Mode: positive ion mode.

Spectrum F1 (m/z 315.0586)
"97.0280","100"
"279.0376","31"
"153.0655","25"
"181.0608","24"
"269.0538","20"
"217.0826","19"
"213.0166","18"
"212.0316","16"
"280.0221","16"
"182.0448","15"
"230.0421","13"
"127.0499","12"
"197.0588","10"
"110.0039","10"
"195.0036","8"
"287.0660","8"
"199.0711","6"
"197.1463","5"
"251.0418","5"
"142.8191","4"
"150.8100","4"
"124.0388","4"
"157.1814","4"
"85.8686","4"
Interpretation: Ion C8H16N2O9P+, likely [M+H]+ of C8H15N2O9P; structure open. Confidence 0.84. Retention 767 s.
Assigned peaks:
  97.0280: C5H5O2+
  124.0388: C6H6NO2+
  127.0499: C5H7N2O2+
  153.0655: C7H9N2O2+
  181.0608: C6H14O4P+
  199.0711: C6H16O5P+
  212.0316: C5H11NO6P+
  230.0421: C5H13NO7P+ (C3H3NO2 lost)
  251.0418: C7H12N2O6P+ (CH2O2 + H2O lost)
  269.0538: C7H14N2O7P+ (CH2O2 lost)
  279.0376: C8H12N2O7P+ (2 H2O lost)
  280.0221: C8H11NO8P+ (H2O + NH3 lost)
Structure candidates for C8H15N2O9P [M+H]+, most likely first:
  Phosphoribosyl-N-formylglycineamide, O=CNCC(=O)NC1OC(COP(=O)(O)O)C(O)C1O (45%)
  O=CNCC(=O)NC1OCC(O)C(O)C1OP(=O)(O)O (4%)
  other (51%)

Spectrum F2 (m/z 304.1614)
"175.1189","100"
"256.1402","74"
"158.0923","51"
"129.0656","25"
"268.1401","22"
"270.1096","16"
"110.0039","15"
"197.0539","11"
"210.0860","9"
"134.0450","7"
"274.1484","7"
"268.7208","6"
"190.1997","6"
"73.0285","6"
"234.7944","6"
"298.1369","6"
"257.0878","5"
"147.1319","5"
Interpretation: Ion C11H22N5O5+, likely [M+H]+ of C11H21N5O5; structure open. Confidence 0.78. Retention 770 s.
Assigned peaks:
  73.0285: C3H5O2+
  129.0656: C5H9N2O2+
  158.0923: C6H12N3O2+
  175.1189: C6H15N4O2+
  210.0860: C9H12N3O3+ (C2H10N2O2 lost)
  256.1402: C10H18N5O3+ (CH4O2 lost)
  268.1401: C11H18N5O3+ (2 H2O lost)
  274.1484: C10H20N5O4+ (CH2O lost)

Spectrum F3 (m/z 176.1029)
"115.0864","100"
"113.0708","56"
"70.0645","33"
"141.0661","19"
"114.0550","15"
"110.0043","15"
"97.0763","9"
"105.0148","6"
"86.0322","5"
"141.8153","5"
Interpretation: Likely Citrulline, NC(=O)NCCCC(N)C(=O)O (C6H13N3O3, [M+H]+). Likely class: Carboxylic acids and derivatives. Confidence 0.86. Retention 814 s.
Assigned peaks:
  70.0645: C4H8N+
  97.0763: C5H9N2+ (CH5NO3 lost)
  113.0708: C5H9N2O+ (CH5NO2 lost)
  114.0550: C5H8NO2+ (CH6N2O lost)
  115.0864: C5H11N2O+ (CH3NO2 lost)
  141.0661: C6H9N2O2+ (H2O + NH3 lost)
Structure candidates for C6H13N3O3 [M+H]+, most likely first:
  Citrulline, NC(=O)NCCCC(N)C(=O)O (86%)
  other (14%)

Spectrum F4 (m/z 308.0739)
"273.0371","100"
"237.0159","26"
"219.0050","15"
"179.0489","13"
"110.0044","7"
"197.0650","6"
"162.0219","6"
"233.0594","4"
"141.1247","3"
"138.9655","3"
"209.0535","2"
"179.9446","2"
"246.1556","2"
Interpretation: Likely metal adduct ion. Confidence 0.59. Retention 818 s.

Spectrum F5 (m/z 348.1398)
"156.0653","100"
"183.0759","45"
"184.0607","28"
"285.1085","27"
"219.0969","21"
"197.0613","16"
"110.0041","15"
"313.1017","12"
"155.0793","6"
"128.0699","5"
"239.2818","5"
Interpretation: Ion C13H22N3O8+, likely [M+H]+ of C13H21N3O8; structure open. Confidence 0.84. Retention 837 s.
Assigned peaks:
  128.0699: C6H10NO2+
  156.0653: C7H10NO3+
  183.0759: C8H11N2O3+
  184.0607: C8H10NO4+
  219.0969: C8H15N2O5+
  285.1085: C12H17N2O6+ (CH5NO2 lost)
  313.1017: C13H17N2O7+ (H2O + NH3 lost)

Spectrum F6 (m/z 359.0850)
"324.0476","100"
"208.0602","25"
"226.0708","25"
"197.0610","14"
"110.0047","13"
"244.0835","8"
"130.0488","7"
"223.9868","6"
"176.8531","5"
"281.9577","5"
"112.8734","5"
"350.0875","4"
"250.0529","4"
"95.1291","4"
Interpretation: Mass differences fit H2O + NH3 to 324.0476. Low-mass fragments fit 130.0488 C5H8NO3+. Retention 838 s.

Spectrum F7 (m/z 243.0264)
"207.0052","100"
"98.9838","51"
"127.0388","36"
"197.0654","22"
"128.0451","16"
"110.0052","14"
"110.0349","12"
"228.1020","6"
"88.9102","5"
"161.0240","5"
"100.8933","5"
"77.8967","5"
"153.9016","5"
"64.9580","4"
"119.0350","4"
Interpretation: Candidate ion formulas, none certain: C6H12O8P+ (score 0.25, explains 47%); C8H8ClN4O3+ (score 0.19, explains 62%). Mass differences fit 2 H2O to 207.0052. Retention 850 s.

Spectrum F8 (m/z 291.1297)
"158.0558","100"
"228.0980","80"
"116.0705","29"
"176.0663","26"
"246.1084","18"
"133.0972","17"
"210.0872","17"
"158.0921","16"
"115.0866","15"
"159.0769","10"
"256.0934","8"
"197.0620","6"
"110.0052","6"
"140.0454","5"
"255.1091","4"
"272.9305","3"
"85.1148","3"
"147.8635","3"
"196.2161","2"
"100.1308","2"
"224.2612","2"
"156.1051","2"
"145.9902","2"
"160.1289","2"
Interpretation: Likely Argininosuccinic acid, N=C(NCCCC(N)C(=O)O)NC(CC(=O)O)C(=O)O (C10H18N4O6, [M+H]+). Likely class: Carboxylic acids and derivatives. Confidence 0.72. Retention 855 s.
Assigned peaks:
  115.0866: C5H11N2O+
  116.0705: C5H10NO2+
  133.0972: C5H13N2O2+
  140.0454: C5H6N3O2+
  158.0558: C5H8N3O3+
  158.0921: C6H12N3O2+
  159.0769: C6H11N2O3+
  176.0663: C5H10N3O4+
  210.0872: C9H12N3O3+ (CH7NO3 lost)
  228.0980: C9H14N3O4+ (CH5NO2 lost)
  246.1084: C9H16N3O5+ (CH3NO lost)
  255.1091: C10H15N4O4+ (2 H2O lost)
  256.0934: C10H14N3O5+ (H2O + NH3 lost)
Structure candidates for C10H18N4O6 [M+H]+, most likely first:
  Argininosuccinic acid, N=C(NCCCC(N)C(=O)O)NC(CC(=O)O)C(=O)O (72%)
  other (28%)

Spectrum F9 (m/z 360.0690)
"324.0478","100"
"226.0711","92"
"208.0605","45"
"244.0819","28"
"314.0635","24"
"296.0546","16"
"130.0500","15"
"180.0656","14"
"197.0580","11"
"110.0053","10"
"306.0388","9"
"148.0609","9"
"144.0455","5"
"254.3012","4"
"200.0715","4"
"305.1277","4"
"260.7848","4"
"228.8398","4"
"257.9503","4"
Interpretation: Mass differences fit 2 H2O to 324.0478, CH2O2 to 314.0635, CH2O2 + H2O to 296.0546. Low-mass fragments fit 130.0500 C5H8NO3+. Retention 922 s.

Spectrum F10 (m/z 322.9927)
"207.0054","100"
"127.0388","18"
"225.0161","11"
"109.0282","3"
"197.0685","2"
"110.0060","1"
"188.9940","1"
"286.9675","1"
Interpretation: Mass differences fit H3PO4 to 225.0161. Retention 929 s.

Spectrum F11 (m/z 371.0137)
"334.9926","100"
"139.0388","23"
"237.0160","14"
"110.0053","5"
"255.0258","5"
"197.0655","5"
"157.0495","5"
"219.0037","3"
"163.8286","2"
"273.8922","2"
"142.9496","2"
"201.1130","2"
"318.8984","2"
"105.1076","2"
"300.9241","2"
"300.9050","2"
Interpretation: Mass differences fit 2 H2O to 334.9926. Low-mass fragments fit 139.0388 C7H7O3+. Retention 949 s.

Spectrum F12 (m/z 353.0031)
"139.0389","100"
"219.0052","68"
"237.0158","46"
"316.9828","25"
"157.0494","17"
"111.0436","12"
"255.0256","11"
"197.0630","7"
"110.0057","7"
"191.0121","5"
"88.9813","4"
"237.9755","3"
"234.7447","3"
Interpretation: Best ion formula, uncertain: C7H15O12P2+. Confidence 0.50. Retention 951 s.
Assigned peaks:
  111.0436: C6H7O2+
  139.0389: C7H7O3+
  157.0494: C7H9O4+
  255.0256: C7H12O8P+ (H3PO4 lost)
  316.9828: C7H11O10P2+ (2 H2O lost)

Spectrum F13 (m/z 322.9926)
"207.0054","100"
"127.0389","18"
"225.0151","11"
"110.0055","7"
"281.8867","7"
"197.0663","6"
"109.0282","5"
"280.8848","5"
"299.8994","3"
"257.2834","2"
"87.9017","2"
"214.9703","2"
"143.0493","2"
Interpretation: Mass differences fit H3PO4 to 225.0151. Retention 954 s.

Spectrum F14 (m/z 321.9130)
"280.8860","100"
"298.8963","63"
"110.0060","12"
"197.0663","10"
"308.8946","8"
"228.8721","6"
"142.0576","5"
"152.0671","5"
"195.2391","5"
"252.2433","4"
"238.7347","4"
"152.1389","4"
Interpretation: Likely inorganic or metal-containing ion. Confidence 0.80. Retention 957 s.

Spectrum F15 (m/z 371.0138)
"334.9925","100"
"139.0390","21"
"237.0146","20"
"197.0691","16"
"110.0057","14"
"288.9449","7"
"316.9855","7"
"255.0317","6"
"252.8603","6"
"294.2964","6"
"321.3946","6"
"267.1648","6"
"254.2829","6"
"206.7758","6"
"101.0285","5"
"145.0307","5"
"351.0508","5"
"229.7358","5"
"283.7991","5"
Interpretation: Candidate ion formulas, none certain: C17H11N2O4S2+ (score 0.18, explains 56%). Mass differences fit 2 H2O to 334.9925. Low-mass fragments fit 139.0390 C7H7O3+. Retention 970 s.

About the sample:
Species: Schizosaccharomyces pombe
Mass spectrometer: LTQ Orbitrap Classic (Thermo Scientific)
Material: cell extract
Title: MetaboLights MTBLS316 - GNPS Specific biomarkers for stochastic division patterns and starvation-induced quiescence under limited glucose levels in fission yeast
Keywords: Schizosaccharomyces pombe
MassIVE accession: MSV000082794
